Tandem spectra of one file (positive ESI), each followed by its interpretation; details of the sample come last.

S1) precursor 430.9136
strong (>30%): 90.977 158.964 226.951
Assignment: Probably not a sample metabolite as such: salt cluster ion, C6H6O12Na7+. Retention 110 s.

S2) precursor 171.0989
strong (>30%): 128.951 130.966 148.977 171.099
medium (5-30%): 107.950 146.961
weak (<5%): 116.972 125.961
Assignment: Reads as inorganic or metal-containing ion. Retention 109 s.

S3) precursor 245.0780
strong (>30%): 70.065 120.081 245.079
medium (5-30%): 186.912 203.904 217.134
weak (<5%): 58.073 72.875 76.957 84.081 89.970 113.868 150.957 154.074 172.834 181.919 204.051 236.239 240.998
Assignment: Low-mass fragments fit 84.081 C5H10N+, 70.065 C4H8N+. Often a marker: 70.065 (proline immonium); isomers are possible. No confident formula. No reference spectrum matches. Retention 108 s.

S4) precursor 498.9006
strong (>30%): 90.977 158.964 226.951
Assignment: Probably not a sample metabolite as such: salt cluster ion, C7H3O10F6Na6+. Retention 113 s.

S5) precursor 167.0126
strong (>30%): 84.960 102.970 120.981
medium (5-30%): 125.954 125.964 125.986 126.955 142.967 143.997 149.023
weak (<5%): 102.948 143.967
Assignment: Reads as inorganic or metal-containing ion. Retention 21 s.

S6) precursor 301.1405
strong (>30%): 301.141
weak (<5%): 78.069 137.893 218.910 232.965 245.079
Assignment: Ion formula probably C16H22NaO4+. Retention 97 s.

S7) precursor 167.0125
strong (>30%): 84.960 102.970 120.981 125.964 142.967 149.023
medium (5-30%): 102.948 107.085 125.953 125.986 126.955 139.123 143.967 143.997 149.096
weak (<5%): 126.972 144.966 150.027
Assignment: Reads as inorganic or metal-containing ion. Retention 92 s.

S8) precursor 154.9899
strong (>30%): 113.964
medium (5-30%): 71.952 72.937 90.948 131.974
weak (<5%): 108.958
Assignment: Reads as inorganic or metal-containing ion. Retention 51 s.

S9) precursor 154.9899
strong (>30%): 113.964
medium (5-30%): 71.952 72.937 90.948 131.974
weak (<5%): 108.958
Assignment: Reads as inorganic or metal-containing ion. Retention 93 s.

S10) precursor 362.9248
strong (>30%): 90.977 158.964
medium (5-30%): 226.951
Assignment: Probably not a sample metabolite as such: salt cluster ion, C5H5O10Na6+. Retention 115 s.

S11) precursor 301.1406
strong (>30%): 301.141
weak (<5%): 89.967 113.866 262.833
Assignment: Ion formula probably C16H22NaO4+. This scan alone may not settle the call. Retention 74 s.

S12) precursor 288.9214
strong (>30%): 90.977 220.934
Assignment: Reads as inorganic or metal-containing ion. Retention 108 s.

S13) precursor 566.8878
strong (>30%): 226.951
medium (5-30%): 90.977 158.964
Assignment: Reads as inorganic or metal-containing ion. Retention 113 s.

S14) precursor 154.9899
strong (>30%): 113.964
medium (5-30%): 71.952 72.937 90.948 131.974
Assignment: Reads as inorganic or metal-containing ion. Retention 10 s.

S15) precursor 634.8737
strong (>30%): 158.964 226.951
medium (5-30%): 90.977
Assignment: Reads as inorganic or metal-containing ion. Retention 112 s.

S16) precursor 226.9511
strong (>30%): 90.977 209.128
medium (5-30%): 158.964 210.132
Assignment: Reads as inorganic or metal-containing ion. Retention 112 s.

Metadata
Species: Micromonospora chokoriensis
MS platform: Q Exactive
Preparation in this study: Bligh and Dyer liquid-liquid extraction of agar-grown cultures; dried lower layer reconstituted in methanol; LC-MS/MS on Q Exactive.
Sample: medium: A1 agar; method: Q Exactive; extract: Bligh and Dyer extraction, lower layer, methanol reconstituted
Project: Micromonospora DesFerrioxamines
Keywords: Micromonospora, Desferrioxamine, Ferrioxamine
Repository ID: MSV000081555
